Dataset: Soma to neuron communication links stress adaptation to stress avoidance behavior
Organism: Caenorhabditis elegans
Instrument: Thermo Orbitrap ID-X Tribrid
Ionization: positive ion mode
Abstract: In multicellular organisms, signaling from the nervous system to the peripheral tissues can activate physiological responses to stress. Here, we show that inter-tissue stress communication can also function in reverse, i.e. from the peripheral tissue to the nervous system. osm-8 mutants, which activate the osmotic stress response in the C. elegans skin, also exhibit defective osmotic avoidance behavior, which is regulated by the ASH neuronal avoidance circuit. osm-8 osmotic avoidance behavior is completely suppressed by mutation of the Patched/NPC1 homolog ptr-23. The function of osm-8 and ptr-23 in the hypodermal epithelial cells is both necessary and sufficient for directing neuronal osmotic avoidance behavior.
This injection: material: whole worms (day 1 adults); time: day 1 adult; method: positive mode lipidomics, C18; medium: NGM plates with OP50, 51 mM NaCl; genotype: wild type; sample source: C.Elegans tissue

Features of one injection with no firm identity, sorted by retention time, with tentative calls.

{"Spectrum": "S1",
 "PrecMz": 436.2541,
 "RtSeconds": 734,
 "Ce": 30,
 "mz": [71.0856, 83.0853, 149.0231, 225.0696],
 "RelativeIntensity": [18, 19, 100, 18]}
Ion formula probably C20H38NO9+. The call may need more than this one scan. Estimated probability 0.57. The spectrum may be mixed.
Fragment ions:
149.0231 C8H5O3+
83.0853 C6H11+
71.0856 C5H11+

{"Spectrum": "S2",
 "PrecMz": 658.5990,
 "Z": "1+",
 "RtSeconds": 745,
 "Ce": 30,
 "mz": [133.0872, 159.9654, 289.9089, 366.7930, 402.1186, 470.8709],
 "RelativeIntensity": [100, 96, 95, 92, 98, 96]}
Likely inorganic or metal-containing ion. Estimated probability 0.65.

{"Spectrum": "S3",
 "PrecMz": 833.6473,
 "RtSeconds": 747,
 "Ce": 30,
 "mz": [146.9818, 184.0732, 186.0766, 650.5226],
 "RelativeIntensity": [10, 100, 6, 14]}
Ion formula probably C47H91N2NaO6P+. Another ion of the same compound would help confirm this. Estimated probability 0.61.
Fragment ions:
650.5226 C37H74NNaO4P+ (loss of C10H17NO2)
146.9818 C2H5NaO4P+

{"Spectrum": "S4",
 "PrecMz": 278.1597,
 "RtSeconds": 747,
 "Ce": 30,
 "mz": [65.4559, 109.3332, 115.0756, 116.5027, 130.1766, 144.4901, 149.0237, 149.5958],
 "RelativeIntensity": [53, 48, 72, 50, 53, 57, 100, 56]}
Ion formula probably C12H24NO6+. Another ion of the same compound would help confirm this. Some main peaks are unassigned, so the spectrum may be mixed.

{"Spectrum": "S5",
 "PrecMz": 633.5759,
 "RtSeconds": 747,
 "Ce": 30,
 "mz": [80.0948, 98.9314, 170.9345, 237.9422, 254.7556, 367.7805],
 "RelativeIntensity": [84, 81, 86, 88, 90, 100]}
Likely inorganic or metal-containing ion. Estimated probability 0.65.

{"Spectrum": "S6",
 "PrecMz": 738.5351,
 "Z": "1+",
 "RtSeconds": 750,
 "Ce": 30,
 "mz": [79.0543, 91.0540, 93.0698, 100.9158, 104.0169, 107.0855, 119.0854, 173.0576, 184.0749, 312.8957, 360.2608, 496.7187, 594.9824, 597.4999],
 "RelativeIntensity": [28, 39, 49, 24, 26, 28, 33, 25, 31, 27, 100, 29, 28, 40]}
Small ions: 119.0854 C9H11+, 107.0855 C8H11+, 93.0698 C7H9+, 91.0540 C7H7+, 79.0543 C6H7+. Commonly read as 91.0540 (benzyl or tropylium), though other structures fit.

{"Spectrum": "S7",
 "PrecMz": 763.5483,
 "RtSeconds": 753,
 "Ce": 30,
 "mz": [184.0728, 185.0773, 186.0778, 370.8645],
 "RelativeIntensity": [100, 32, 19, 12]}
Likely the lipid PC O-36:7 (C44H76NO7P, [M+H]+). What was isolated is the M+1 isotope of that ion. Estimated probability 0.80.

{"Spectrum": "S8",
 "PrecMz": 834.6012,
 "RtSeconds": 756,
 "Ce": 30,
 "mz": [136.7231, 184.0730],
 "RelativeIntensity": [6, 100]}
Composition C48H85NO8P+; not identified further. A better scan would help confirm this. Estimated probability 0.93.
Fragment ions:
184.0730 C5H15NO4P+

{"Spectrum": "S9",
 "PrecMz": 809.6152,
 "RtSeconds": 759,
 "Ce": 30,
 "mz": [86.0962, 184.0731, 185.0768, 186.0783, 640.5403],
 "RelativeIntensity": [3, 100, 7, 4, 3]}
Ion formula probably C46H86N2O7P+. Another ion of the same compound would help confirm this. Estimated probability 0.62. The spectrum may be mixed.
Fragment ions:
184.0731 C5H15NO4P+

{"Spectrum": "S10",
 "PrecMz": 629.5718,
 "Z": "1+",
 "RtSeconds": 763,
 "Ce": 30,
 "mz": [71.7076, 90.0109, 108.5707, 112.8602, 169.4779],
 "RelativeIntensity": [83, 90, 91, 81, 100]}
Ion formula probably C38H77O6+. A better scan would help confirm this. Some main peaks are unassigned, so the spectrum may be mixed.

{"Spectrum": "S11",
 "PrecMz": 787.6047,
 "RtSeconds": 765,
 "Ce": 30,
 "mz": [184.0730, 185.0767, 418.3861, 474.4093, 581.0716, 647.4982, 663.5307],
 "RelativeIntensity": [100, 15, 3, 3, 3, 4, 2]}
Composition C44H85NO8P+; not identified further. Class: Glycerophospholipids. What was isolated is the M+1 isotope of that ion. Estimated probability 0.97.

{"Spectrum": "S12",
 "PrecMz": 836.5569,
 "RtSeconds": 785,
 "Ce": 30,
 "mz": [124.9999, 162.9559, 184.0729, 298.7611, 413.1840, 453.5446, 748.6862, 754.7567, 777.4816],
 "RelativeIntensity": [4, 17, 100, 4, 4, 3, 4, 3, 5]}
Ion formula probably C45H84KNO8P+. The spectrum may be mixed.
Fragment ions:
777.4816 C42H75KO8P+ (loss of C3H9N)
162.9559 C2H5KO4P+

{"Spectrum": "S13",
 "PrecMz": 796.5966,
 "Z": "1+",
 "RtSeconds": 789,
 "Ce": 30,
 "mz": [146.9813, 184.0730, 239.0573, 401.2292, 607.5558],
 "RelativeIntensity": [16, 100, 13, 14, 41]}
Ion formula probably C42H85NO10P+. What was isolated is the M+2 isotope of that ion. Estimated probability 0.66.

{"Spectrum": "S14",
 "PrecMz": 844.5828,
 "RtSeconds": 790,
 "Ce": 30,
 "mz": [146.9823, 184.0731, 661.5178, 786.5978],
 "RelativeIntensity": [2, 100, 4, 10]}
Ion formula probably C47H84NNaO8P+. Another ion of the same compound would help confirm this. Estimated probability 0.85.
Fragment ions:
661.5178 C44H69O4+ (loss of C3H15NNaO4P)

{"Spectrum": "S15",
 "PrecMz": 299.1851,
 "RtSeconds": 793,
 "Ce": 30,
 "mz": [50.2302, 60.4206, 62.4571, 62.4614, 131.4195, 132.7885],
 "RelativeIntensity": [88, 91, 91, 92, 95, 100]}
Ion formula probably C16H27O5+. Another ion of the same compound would help confirm this. Some main peaks are unassigned, so the spectrum may be mixed. The spectrum may be mixed.

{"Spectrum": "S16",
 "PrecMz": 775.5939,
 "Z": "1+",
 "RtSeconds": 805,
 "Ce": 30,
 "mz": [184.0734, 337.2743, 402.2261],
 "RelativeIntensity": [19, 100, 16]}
Ion formula probably C42H84N2O8P+. A better scan would help confirm this. Estimated probability 0.70.
Fragment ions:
402.2261 C23H32NO5+
184.0734 C5H15NO4P+

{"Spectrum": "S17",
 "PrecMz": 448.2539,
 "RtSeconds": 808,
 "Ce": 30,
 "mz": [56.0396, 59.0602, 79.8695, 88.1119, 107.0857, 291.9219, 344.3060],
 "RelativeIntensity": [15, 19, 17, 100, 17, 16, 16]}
Small ions: 107.0857 C8H11+, 88.1119 C5H14N+, 59.0602 C2H7N2+. The spectrum may be mixed.

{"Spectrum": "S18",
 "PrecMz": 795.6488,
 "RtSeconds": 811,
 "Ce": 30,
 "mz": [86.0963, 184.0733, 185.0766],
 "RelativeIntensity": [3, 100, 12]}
Likely the lipid PC 35:0 (C43H86NO8P, [M+NH4]+). What was isolated is the M+2 isotope of that ion. Estimated probability 0.77. The spectrum may be mixed.

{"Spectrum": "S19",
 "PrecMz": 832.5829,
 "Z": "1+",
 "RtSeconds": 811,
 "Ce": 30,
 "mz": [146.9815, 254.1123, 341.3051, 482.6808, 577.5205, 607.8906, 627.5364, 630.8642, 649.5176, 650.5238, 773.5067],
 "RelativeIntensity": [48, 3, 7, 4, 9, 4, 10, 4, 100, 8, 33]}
Composition C46H84NNaO8P+; not identified further. Class: Glycerophospholipids. Estimated probability 0.91.
Fragment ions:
773.5067 C43H75NaO8P+ (loss of C3H9N)
649.5176 C43H69O4+ (loss of C3H15NNaO4P)
627.5364 C44H69NO+•
341.3051 C21H41O3+
146.9815 C2H5NaO4P+

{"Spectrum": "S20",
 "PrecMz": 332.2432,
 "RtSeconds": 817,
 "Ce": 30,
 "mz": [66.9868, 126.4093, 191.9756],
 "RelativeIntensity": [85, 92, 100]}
Ion formula probably C17H34NO5+. A better scan would help confirm this. Some main peaks are unassigned, so the spectrum may be mixed. The spectrum may be mixed.

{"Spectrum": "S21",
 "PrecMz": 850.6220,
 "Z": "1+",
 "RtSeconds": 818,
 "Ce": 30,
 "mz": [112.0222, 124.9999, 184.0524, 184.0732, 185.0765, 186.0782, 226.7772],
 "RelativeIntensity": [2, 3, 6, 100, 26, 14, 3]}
Ion formula probably C49H87NO8P+.

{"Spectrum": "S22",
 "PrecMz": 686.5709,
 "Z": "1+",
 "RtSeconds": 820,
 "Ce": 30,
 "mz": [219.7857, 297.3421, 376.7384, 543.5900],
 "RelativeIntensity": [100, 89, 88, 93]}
Likely inorganic or metal-containing ion. Estimated probability 0.65.
